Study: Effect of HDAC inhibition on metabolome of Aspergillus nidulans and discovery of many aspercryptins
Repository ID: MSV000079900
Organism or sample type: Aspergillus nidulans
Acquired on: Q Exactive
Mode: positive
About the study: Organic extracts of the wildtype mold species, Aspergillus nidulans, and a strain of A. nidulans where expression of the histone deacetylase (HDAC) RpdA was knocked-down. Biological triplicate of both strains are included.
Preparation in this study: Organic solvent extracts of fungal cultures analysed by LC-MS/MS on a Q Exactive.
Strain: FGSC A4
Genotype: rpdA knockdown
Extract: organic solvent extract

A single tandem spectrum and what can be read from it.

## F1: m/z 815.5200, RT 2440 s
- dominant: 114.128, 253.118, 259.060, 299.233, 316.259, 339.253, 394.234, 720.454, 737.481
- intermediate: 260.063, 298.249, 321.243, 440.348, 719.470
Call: By mass alone: 114.128 C7H16N+.
